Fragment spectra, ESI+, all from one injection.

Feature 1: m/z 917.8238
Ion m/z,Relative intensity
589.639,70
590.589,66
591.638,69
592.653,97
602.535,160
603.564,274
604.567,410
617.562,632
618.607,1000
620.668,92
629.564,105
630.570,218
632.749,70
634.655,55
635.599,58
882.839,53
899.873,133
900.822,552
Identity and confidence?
Ion formula probably C57H109N2O6+. A better scan would help confirm this. Confidence 0.77. It comes off at 1691 s.
Assigned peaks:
  m/z 900.822 C57H108N2O5+•
  m/z 630.570 C40H74N2O3+•
  m/z 620.668 C42H86NO+
  m/z 617.562 C39H73N2O3+
  m/z 604.567 C39H74NO3+
  m/z 603.564 C35H75N2O5+
  m/z 602.535 C35H72NO6+
  m/z 589.639 C40H81N2+
Structure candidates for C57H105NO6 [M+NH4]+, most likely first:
  [3-amino-2,3-di(octadec-9-enoyloxy)propyl] octadec-9-enoate, CCCCCCCCC=CCCCCCCCC(=O)OCC(OC(=O)CCCCCCCC=CCCCCCCCC)C(N)OC(=O)CCCCCCCC=CCCCCCCCC 11%
  other 89%

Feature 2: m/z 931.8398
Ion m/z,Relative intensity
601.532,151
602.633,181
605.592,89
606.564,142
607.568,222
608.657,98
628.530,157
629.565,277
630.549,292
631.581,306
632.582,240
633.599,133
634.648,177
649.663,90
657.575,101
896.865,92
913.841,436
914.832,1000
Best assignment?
Ion formula probably C58H111N2O6+. Another ion of the same compound would help confirm this. It comes off at 1698 s.

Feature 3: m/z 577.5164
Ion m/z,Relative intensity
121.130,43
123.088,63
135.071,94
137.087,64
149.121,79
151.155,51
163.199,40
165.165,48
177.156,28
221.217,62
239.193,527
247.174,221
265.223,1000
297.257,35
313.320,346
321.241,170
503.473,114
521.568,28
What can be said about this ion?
Ion formula probably C37H69O4+. A better scan would help confirm this. It comes off at 1691 s.

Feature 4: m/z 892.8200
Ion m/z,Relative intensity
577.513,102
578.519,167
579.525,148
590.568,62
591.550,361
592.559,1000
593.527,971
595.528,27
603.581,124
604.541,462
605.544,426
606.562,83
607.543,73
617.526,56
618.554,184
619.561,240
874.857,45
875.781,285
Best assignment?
Ion formula probably C56H108NO6+. What was isolated is the M+2 isotope of that ion. It comes off at 1697 s.

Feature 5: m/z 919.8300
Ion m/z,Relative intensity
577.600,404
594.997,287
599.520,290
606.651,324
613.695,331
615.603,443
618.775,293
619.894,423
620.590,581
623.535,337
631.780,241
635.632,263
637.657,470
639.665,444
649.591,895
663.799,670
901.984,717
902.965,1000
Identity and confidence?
Ion formula probably C57H109N2O6+. What was isolated is the M+2 isotope of that ion. It comes off at 1690 s.

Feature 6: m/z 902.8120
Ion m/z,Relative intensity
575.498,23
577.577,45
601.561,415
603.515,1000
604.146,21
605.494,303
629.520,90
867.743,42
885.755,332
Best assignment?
Ion formula probably C57H108NO6+. Some main peaks are unassigned, so the spectrum may be mixed. It comes off at 1689 s.

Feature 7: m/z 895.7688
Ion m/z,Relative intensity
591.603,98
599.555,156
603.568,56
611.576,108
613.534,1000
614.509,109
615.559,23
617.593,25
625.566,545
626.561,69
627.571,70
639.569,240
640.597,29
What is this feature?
Ion formula C56H104NaO6+; adduct and structure open. A better scan would help confirm this. It comes off at 1697 s.

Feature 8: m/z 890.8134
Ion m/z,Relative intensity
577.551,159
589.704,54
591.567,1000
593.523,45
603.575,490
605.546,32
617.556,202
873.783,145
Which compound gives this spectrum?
Ion formula C56H108NO6+; adduct and structure open. Likely class: Glycerolipids. A better scan would help confirm this. Confidence 0.96. It comes off at 1694 s.
Assigned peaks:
  m/z 591.567 C39H75O3+

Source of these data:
Organism: Homo sapiens
Instrument: LTQ Velos ETD
Material: blood plasma
Method: LC-MS/MS lipidomics, positive mode
Clinical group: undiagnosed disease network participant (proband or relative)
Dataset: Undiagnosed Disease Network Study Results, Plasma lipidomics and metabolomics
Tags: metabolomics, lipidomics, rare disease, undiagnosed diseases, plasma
